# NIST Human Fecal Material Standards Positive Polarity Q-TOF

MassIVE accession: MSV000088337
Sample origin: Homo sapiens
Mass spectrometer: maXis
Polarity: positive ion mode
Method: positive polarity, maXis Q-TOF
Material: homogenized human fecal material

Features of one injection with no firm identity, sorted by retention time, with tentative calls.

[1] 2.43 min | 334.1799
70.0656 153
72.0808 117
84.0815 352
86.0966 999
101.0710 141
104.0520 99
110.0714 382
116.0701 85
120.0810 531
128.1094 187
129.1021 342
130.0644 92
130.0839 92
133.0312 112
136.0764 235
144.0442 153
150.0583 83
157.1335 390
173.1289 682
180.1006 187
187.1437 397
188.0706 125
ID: Likely formula C14H27N3O4S ([M+H]+, ion C14H28N3O4S+). This scan alone may not settle the call. Confidence 0.85.
Assigned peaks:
- 70.0656 C4H8N+
- 72.0808 C4H10N+
- 84.0815 C5H10N+
- 86.0966 C5H12N+
- 101.0710 C4H9N2O+
- 110.0714 C5H8N3+
- 116.0701 C5H10NO2+
- 129.1021 C6H13N2O+
- 130.0644 C9H8N+
- 133.0312 C5H9O2S+
- 136.0764 C8H10NO+
- 144.0442 C9H6NO+
- 150.0583 C5H12NO2S+
- 157.1335 C8H17N2O+
- 173.1289 C8H17N2O2+
- 187.1437 C9H19N2O2+

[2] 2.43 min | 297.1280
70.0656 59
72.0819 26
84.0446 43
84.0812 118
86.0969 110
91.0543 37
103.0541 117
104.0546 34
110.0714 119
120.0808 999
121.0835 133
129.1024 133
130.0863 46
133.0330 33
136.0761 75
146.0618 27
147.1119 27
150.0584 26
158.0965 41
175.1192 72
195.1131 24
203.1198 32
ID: Tentatively H-Phe-Met-OH, CSCCC(NC(=O)C(N)Cc1ccccc1)C(=O)O or a related isomer (C14H20N2O3S, [M+H]+). Class: Carboxylic acids and derivatives. Confidence 0.68.
Chance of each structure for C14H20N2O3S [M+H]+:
- H-Phe-Met-OH, CSCCC(NC(=O)C(N)Cc1ccccc1)C(=O)O: 0.68
- other: 0.32
Assigned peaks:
- 70.0656 C4H8N+
- 84.0446 C4H6NO+
- 84.0812 C5H10N+
- 86.0969 C5H12N+
- 103.0541 C8H7+
- 129.1024 C6H13N2O+
- 130.0863 C6H12NO2+
- 136.0761 C8H10NO+
- 158.0965 C11H12N+

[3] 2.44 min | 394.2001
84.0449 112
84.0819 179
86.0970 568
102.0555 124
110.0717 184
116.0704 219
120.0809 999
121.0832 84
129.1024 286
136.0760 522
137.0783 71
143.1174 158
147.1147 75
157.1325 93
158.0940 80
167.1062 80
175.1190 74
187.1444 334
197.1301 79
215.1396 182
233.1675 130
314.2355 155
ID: Low-mass fragments fit 136.0760 C8H10NO+, 129.1024 C6H13N2O+, 116.0704 C5H10NO2+, 110.0717 C5H8N3+, 102.0555 C4H8NO2+, 86.0970 C5H12N+, 84.0449 C4H6NO+.

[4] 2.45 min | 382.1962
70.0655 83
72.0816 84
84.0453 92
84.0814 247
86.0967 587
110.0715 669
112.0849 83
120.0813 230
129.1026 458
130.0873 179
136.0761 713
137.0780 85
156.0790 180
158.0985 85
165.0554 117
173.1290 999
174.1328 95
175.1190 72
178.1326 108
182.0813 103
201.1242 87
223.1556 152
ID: Tentatively Leu-Tyr-Ser, CC(C)CC(N)C(=O)NC(Cc1ccc(O)cc1)C(=O)NC(CO)C(=O)O or a related isomer (C18H27N3O6, [M+H]+). Confidence 0.52.
Assigned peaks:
- 70.0655 C4H8N+
- 72.0816 C4H10N+
- 84.0453 C4H6NO+
- 84.0814 C5H10N+
- 86.0967 C5H12N+
- 110.0715 C5H8N3+
- 129.1026 C6H13N2O+
- 130.0873 C6H12NO2+
- 136.0761 C8H10NO+
- 165.0554 C9H9O3+
- 173.1290 C8H17N2O2+
- 182.0813 C9H12NO3+
- 201.1242 C9H17N2O3+

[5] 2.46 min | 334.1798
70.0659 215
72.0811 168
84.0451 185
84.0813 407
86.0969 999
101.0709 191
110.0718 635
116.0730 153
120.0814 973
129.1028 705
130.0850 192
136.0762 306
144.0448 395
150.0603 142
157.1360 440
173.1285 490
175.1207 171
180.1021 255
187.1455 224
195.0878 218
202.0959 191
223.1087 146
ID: Likely formula C14H27N3O4S ([M+H]+, ion C14H28N3O4S+). This scan alone may not settle the call. Confidence 0.80.
Assigned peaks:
- 70.0659 C4H8N+
- 72.0811 C4H10N+
- 84.0451 C4H6NO+
- 84.0813 C5H10N+
- 86.0969 C5H12N+
- 101.0709 C4H9N2O+
- 110.0718 C5H8N3+
- 129.1028 C6H13N2O+
- 136.0762 C8H10NO+
- 144.0448 C9H6NO+
- 173.1285 C8H17N2O2+
- 180.1021 C10H14NO2+
- 223.1087 C11H15N2O3+

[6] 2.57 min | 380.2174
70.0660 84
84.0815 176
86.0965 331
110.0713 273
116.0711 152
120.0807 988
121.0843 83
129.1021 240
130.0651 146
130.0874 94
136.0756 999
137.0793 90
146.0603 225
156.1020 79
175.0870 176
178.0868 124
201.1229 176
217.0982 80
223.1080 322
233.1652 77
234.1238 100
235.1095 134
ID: Tentatively Leu-Thr-Phe, CC(C)CC(N)C(=O)NC(C(=O)NC(Cc1ccccc1)C(=O)O)C(C)O or a related isomer (C19H29N3O5, [M+H]+). Confidence 0.50.
Assigned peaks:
- 70.0660 C4H8N+
- 84.0815 C5H10N+
- 86.0965 C5H12N+
- 110.0713 C5H8N3+
- 116.0711 C5H10NO2+
- 129.1021 C6H13N2O+
- 130.0651 C9H8N+
- 130.0874 C6H12NO2+
- 136.0756 C8H10NO+
- 146.0603 C9H8NO+
- 156.1020 C8H14NO2+
- 175.0870 C10H11N2O+
- 178.0868 C10H12NO2+
- 201.1229 C9H17N2O3+
- 217.0982 C12H13N2O2+
- 223.1080 C11H15N2O3+
- 233.1652 C14H21N2O+
- 234.1238 C12H16N3O2+

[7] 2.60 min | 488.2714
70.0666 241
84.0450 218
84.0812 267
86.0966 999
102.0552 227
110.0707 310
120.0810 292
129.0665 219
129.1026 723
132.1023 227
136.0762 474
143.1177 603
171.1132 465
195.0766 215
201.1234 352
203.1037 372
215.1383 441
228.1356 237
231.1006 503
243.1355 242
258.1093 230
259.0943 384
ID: Likely formula C21H37N5O8 ([M+H]+, ion C21H38N5O8+). This scan alone may not settle the call. Confidence 0.82.
Assigned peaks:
- 84.0450 C4H6NO+
- 84.0812 C5H10N+
- 86.0966 C5H12N+
- 102.0552 C4H8NO2+
- 110.0707 C5H8N3+
- 129.0665 C5H9N2O2+
- 129.1026 C6H13N2O+
- 132.1023 C6H14NO2+
- 136.0762 C8H10NO+
- 143.1177 C7H15N2O+
- 171.1132 C8H15N2O2+
- 195.0766 C9H11N2O3+
- 201.1234 C9H17N2O3+
- 203.1037 C8H15N2O4+
- 231.1006 C12H13N3O2+•
- 258.1093 C10H16N3O5+

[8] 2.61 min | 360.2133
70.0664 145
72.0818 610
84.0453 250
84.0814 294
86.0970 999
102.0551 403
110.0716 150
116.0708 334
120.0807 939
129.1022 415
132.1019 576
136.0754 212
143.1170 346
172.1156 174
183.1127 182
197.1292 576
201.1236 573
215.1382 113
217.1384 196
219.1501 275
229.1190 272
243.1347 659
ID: Likely formula C16H29N3O6 ([M+H]+, ion C16H30N3O6+). Confidence 0.94.
Chance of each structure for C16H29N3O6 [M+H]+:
- Val-Glu-Ile, CCC(C)C(NC(=O)C(CCC(=O)O)NC(=O)C(N)C(C)C)C(=O)O: 0.07
- Glu-Val-Ile, CCC(C)C(NC(=O)C(NC(=O)C(N)CCC(=O)O)C(C)C)C(=O)O: 0.03
- other: 0.90
Assigned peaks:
- 72.0818 C4H10N+
- 84.0453 C4H6NO+
- 84.0814 C5H10N+
- 86.0970 C5H12N+
- 102.0551 C4H8NO2+
- 110.0716 C5H8N3+
- 116.0708 C5H10NO2+
- 129.1022 C6H13N2O+
- 132.1019 C6H14NO2+
- 136.0754 C8H10NO+
- 183.1127 C9H15N2O2+
- 197.1292 C10H17N2O2+
- 201.1236 C9H17N2O3+
- 219.1501 C13H19N2O+
- 229.1190 C10H17N2O4+
- 243.1347 C11H19N2O4+

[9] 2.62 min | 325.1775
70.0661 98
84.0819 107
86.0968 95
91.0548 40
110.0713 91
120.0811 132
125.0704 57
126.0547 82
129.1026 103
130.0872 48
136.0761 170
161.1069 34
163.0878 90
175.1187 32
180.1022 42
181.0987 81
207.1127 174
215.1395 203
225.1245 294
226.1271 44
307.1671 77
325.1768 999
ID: Losses from the precursor: H2O to 307.1671. Low-mass fragments fit 136.0761 C8H10NO+, 130.0872 C6H12NO2+, 129.1026 C6H13N2O+, 110.0713 C5H8N3+, 91.0548 C7H7+, 86.0968 C5H12N+. Tentative formulas, best first: C16H25N2O5+ (65% of fragment height).

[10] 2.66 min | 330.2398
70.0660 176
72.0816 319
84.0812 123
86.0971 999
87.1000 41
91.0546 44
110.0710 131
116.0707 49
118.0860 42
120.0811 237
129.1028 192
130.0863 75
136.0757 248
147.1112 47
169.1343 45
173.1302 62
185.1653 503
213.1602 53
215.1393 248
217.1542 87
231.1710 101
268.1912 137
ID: Likely formula C16H31N3O4 ([M+H]+, ion C16H32N3O4+). Confidence 0.94.
Chance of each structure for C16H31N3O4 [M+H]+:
- Leu-Val-Val, CC(C)CC(N)C(=O)NC(C(=O)NC(C(=O)O)C(C)C)C(C)C: 0.11
- Ile-Val-Val, CCC(C)C(N)C(=O)NC(C(=O)NC(C(=O)O)C(C)C)C(C)C: 0.05
- Val-Ile-Val, CCC(C)C(NC(=O)C(N)C(C)C)C(=O)NC(C(=O)O)C(C)C: 0.05
- Val-Leu-Val, CC(C)CC(NC(=O)C(N)C(C)C)C(=O)NC(C(=O)O)C(C)C: 0.03
- other: 0.76
Assigned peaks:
- 70.0660 C4H8N+
- 72.0816 C4H10N+
- 84.0812 C5H10N+
- 86.0971 C5H12N+
- 91.0546 C7H7+
- 110.0710 C5H8N3+
- 116.0707 C5H10NO2+
- 118.0860 C5H12NO2+
- 129.1028 C6H13N2O+
- 130.0863 C6H12NO2+
- 136.0757 C8H10NO+
- 169.1343 C9H17N2O+
- 185.1653 C10H21N2O+
- 213.1602 C11H21N2O2+
- 215.1393 C10H19N2O3+
- 217.1542 C10H21N2O3+
- 231.1710 C11H23N2O3+
- 268.1912 C15H26NO3+

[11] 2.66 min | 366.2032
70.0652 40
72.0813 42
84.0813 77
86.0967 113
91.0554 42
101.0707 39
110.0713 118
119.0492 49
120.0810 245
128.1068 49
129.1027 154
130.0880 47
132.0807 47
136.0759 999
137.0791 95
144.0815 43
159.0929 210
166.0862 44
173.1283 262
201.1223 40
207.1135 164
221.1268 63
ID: Likely formula C18H27N3O5 ([M+H]+, ion C18H28N3O5+). Confidence 0.96.
Chance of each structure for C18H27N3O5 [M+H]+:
- Ala-Tyr-Leu, CC(C)CC(NC(=O)C(Cc1ccc(O)cc1)NC(=O)C(C)N)C(=O)O: 0.05
- Ala-Tyr-Ile, CCC(C)C(NC(=O)C(Cc1ccc(O)cc1)NC(=O)C(C)N)C(=O)O: 0.04
- Tyr-Ala-Leu, CC(C)CC(NC(=O)C(C)NC(=O)C(N)Cc1ccc(O)cc1)C(=O)O: 0.04
- other: 0.87
Assigned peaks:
- 72.0813 C4H10N+
- 84.0813 C5H10N+
- 86.0967 C5H12N+
- 91.0554 C7H7+
- 110.0713 C5H8N3+
- 119.0492 C8H7O+
- 128.1068 C7H14NO+
- 129.1027 C6H13N2O+
- 132.0807 C9H10N+
- 136.0759 C8H10NO+
- 144.0815 C10H10N+
- 159.0929 C10H11N2+
- 166.0862 C9H12NO2+
- 173.1283 C8H17N2O2+
- 207.1135 C11H15N2O2+

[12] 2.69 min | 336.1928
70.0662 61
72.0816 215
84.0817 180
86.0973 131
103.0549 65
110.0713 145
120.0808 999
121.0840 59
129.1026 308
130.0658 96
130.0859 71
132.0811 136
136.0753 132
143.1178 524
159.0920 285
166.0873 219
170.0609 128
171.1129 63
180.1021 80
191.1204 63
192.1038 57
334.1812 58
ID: Tentatively Ala-Val-Phe, CC(N)C(=O)NC(C(=O)NC(Cc1ccccc1)C(=O)O)C(C)C or a related isomer (C17H25N3O4, [M+H]+). Confidence 0.52.
Chance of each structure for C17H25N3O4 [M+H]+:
- Gly-Leu-Phe, CC(C)CC(NC(=O)CN)C(=O)NC(Cc1ccccc1)C(=O)O: 0.14
- Ala-Val-Phe, CC(N)C(=O)NC(C(=O)NC(Cc1ccccc1)C(=O)O)C(C)C: 0.06
- Val-Ala-Phe, CC(NC(=O)C(N)C(C)C)C(=O)NC(Cc1ccccc1)C(=O)O: 0.06
- Leu-Gly-Phe, CC(C)CC(N)C(=O)NCC(=O)NC(Cc1ccccc1)C(=O)O: 0.03
- other: 0.71
Assigned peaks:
- 70.0662 C4H8N+
- 72.0816 C4H10N+
- 84.0817 C5H10N+
- 86.0973 C5H12N+
- 103.0549 C8H7+
- 110.0713 C5H8N3+
- 129.1026 C6H13N2O+
- 130.0658 C9H8N+
- 130.0859 C6H12NO2+
- 132.0811 C9H10N+
- 136.0753 C8H10NO+
- 143.1178 C7H15N2O+
- 159.0920 C10H11N2+
- 166.0873 C9H12NO2+
- 170.0609 C11H8NO+
- 171.1129 C8H15N2O2+
- 180.1021 C10H14NO2+

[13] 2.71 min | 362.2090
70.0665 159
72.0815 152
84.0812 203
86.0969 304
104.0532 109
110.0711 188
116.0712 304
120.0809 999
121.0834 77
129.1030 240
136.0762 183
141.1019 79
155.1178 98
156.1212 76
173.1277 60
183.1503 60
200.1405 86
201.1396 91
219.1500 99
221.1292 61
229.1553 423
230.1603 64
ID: Low-mass fragments fit 136.0762 C8H10NO+, 129.1030 C6H13N2O+, 116.0712 C5H10NO2+, 110.0711 C5H8N3+, 86.0969 C5H12N+, 84.0812 C5H10N+, 72.0815 C4H10N+. Tentative formulas, best first: C19H28N3O4+ (81% of fragment height).

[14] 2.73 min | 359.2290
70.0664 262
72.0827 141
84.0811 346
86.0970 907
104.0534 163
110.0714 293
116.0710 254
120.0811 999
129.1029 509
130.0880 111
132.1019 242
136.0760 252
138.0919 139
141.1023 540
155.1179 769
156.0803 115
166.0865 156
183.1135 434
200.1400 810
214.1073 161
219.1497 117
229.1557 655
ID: Ion formula probably C16H31N4O5+. Confidence 0.64.
Assigned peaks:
- 84.0811 C5H10N+
- 86.0970 C5H12N+
- 110.0714 C5H8N3+
- 116.0710 C5H10NO2+
- 129.1029 C6H13N2O+
- 132.1019 C6H14NO2+
- 136.0760 C8H10NO+
- 138.0919 C8H12NO+
- 141.1023 C7H13N2O+
- 155.1179 C8H15N2O+
- 156.0803 C11H10N+
- 166.0865 C9H12NO2+
- 183.1135 C9H15N2O2+
- 200.1400 C9H18N3O2+
- 214.1073 C10H16NO4+
- 219.1497 C13H19N2O+
- 229.1557 C11H21N2O3+

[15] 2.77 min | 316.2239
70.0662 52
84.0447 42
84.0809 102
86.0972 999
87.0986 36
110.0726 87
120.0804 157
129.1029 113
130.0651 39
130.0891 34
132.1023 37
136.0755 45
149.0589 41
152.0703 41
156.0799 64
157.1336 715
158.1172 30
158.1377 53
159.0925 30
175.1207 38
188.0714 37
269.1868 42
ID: Tentatively Ala-Leu-Ile, CCC(C)C(NC(=O)C(CC(C)C)NC(=O)C(C)N)C(=O)O or a related isomer (C15H29N3O4, [M+H]+). Confidence 0.50.
Assigned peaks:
- 70.0662 C4H8N+
- 84.0447 C4H6NO+
- 84.0809 C5H10N+
- 86.0972 C5H12N+
- 129.1029 C6H13N2O+
- 136.0755 C8H10NO+
- 152.0703 C8H10NO2+
- 157.1336 C8H17N2O+
- 269.1868 C14H25N2O3+

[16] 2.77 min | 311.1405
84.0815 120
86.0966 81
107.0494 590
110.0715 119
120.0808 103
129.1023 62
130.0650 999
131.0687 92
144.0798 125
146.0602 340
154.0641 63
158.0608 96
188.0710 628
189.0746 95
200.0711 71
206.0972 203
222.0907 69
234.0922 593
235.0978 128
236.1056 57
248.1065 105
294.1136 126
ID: Tentatively O=C(O)C(Cc1c[nH]c2ccccc12)NCc1ccc(O)cc1 or a related isomer (C18H18N2O3, [M+H]+). Confidence 0.51.
Chance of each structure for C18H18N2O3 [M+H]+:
- O=C(O)C(Cc1c[nH]c2ccccc12)NCc1ccc(O)cc1: 0.28
- O=C(O)C(Cc1c[nH]c2ccccc12)NCc1ccccc1O: 0.04
- other: 0.68
Assigned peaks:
- 84.0815 C5H10N+
- 86.0966 C5H12N+
- 107.0494 C7H7O+
- 129.1023 C6H13N2O+
- 130.0650 C9H8N+
- 146.0602 C9H8NO+
- 158.0608 C10H8NO+
- 188.0710 C11H10NO2+
- 200.0711 C12H10NO2+
- 206.0972 C15H12N+
- 234.0922 C16H12NO+
- 248.1065 C17H14NO+
- 294.1136 C18H16NO3+

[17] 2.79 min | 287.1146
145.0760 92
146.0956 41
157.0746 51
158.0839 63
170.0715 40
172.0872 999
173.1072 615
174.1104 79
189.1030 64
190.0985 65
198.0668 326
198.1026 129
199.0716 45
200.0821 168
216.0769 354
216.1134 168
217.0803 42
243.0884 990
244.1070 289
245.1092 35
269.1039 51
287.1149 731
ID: [M+H]+ of C14H14N4O3, probably 10-(2-hydroxyethyl)-7,8-dimethylbenzo[g]pteridine-2,4-dione, Cc1cc2nc3c(=O)[nH]c(=O)nc-3n(CCO)c2cc1C. Class: Pteridines and derivatives. Confidence 0.77.
Chance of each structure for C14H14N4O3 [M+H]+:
- 10-(2-hydroxyethyl)-7,8-dimethylbenzo[g]pteridine-2,4-dione, Cc1cc2nc3c(=O)[nH]c(=O)nc-3n(CCO)c2cc1C: 0.77
- other: 0.23
Assigned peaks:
- 145.0760 C9H9N2+
- 172.0872 C10H10N3+
- 173.1072 C11H13N2+
- 189.1030 C11H13N2O+
- 190.0985 C10H12N3O+
- 198.0668 C11H8N3O+
- 198.1026 C12H12N3+
- 200.0821 C11H10N3O+
- 216.0769 C11H10N3O2+
- 216.1134 C12H14N3O+
- 243.0884 C12H11N4O2+
- 269.1039 C14H13N4O2+
- 287.1149 precursor

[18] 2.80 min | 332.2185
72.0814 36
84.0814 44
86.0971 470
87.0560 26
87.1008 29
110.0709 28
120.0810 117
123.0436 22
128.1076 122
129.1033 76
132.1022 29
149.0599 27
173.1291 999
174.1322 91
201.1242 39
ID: Tentatively Ser-Ile-Leu, CCC(C)C(NC(=O)C(N)CO)C(=O)NC(CC(C)C)C(=O)O or a related isomer (C15H29N3O5, [M+H]+). Confidence 0.51.
Chance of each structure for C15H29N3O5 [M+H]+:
- Ser-Ile-Ile, CCC(C)C(NC(=O)C(NC(=O)C(N)CO)C(C)CC)C(=O)O: 0.16
- Ser-Ile-Leu, CCC(C)C(NC(=O)C(N)CO)C(=O)NC(CC(C)C)C(=O)O: 0.10
- Ser-Leu-Leu, CC(C)CC(NC(=O)C(CC(C)C)NC(=O)C(N)CO)C(=O)O: 0.04
- Ser-Leu-Ile, CCC(C)C(NC(=O)C(CC(C)C)NC(=O)C(N)CO)C(=O)O: 0.04
- other: 0.66
Assigned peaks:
- 84.0814 C5H10N+
- 86.0971 C5H12N+
- 128.1076 C7H14NO+
- 129.1033 C6H13N2O+
- 173.1291 C8H17N2O2+

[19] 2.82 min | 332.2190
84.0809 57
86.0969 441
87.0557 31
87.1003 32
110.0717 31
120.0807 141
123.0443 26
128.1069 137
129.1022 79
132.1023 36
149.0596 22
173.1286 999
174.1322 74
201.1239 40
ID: Tentatively Ser-Ile-Leu, CCC(C)C(NC(=O)C(N)CO)C(=O)NC(CC(C)C)C(=O)O or a related isomer (C15H29N3O5, [M+H]+). Confidence 0.51.
Chance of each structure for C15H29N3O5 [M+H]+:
- Ser-Ile-Ile, CCC(C)C(NC(=O)C(NC(=O)C(N)CO)C(C)CC)C(=O)O: 0.16
- Ser-Ile-Leu, CCC(C)C(NC(=O)C(N)CO)C(=O)NC(CC(C)C)C(=O)O: 0.10
- Ser-Leu-Leu, CC(C)CC(NC(=O)C(CC(C)C)NC(=O)C(N)CO)C(=O)O: 0.04
- Ser-Leu-Ile, CCC(C)C(NC(=O)C(CC(C)C)NC(=O)C(N)CO)C(=O)O: 0.04
- other: 0.66
Assigned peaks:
- 84.0809 C5H10N+
- 86.0969 C5H12N+
- 128.1069 C7H14NO+
- 129.1022 C6H13N2O+
- 173.1286 C8H17N2O2+

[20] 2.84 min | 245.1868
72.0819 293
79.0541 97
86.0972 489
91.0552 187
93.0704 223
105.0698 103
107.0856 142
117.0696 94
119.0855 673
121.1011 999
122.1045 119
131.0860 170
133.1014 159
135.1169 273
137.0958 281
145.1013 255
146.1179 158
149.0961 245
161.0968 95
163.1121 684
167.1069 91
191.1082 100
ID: Ion formula probably C12H25N2O3+. This scan alone may not settle the call. Confidence 0.80.
Assigned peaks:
- 79.0541 C6H7+
- 86.0972 C5H12N+
- 91.0552 C7H7+
- 93.0704 C7H9+
- 105.0698 C8H9+
- 107.0856 C8H11+
- 117.0696 C9H9+
- 119.0855 C9H11+
- 121.1011 C9H13+
- 131.0860 C10H11+
- 133.1014 C10H13+
- 135.1169 C10H15+
- 137.0958 C9H13O+
- 145.1013 C11H13+
- 146.1179 C7H16NO2+
- 149.0961 C10H13O+
- 163.1121 C11H15O+
- 167.1069 C10H15O2+

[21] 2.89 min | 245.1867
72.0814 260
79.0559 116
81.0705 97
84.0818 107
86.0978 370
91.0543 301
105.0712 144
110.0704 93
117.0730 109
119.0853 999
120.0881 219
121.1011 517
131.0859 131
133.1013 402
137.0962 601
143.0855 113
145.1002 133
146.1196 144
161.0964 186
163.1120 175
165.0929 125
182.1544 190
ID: Tentatively Leucylleucine, CC(C)CC(N)C(=O)NC(CC(C)C)C(=O)O or a related isomer (C12H24N2O3, [M+H]+). Class: Carboxylic acids and derivatives. This scan alone may not settle the call. Confidence 0.53.
Chance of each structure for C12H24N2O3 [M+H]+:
- Leucylleucine, CC(C)CC(N)C(=O)NC(CC(C)C)C(=O)O: 0.08
- H-Leu-Ile-OH, CCC(C)C(NC(=O)C(N)CC(C)C)C(=O)O: 0.04
- 2-(2-aminohexanoylamino)-4-methylpentanoic acid, CCCCC(N)C(=O)NC(CC(C)C)C(=O)O: 0.03
- other: 0.85
Assigned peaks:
- 72.0814 C4H10N+
- 81.0705 C6H9+
- 84.0818 C5H10N+
- 91.0543 C7H7+
- 119.0853 C9H11+
- 121.1011 C9H13+
- 131.0859 C10H11+
- 133.1013 C10H13+
- 137.0962 C9H13O+
- 163.1120 C11H15O+
- 182.1544 C11H20NO+

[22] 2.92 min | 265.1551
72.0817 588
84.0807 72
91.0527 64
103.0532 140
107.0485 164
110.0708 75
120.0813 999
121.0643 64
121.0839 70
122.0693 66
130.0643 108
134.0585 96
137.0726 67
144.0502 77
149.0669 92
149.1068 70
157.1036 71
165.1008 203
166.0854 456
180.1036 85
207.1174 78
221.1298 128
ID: Likely Valylphenylalanine, CC(C)C(N)C(=O)NC(Cc1ccccc1)C(=O)O or a close isomer (C14H20N2O3, [M+H]+). Class: Carboxylic acids and derivatives. Confidence 0.74.
Chance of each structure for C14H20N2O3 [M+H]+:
- Valylphenylalanine, CC(C)C(N)C(=O)NC(Cc1ccccc1)C(=O)O: 0.23
- 2-(2-aminopentanoylamino)-3-phenylpropanoic acid, CCCC(N)C(=O)NC(Cc1ccccc1)C(=O)O (in silico): 0.03
- other: 0.74
Assigned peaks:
- 72.0817 C4H10N+
- 84.0807 C5H10N+
- 107.0485 C7H7O+
- 121.0643 C8H9O+
- 149.1068 C9H13N2+
- 221.1298 C12H17N2O2+
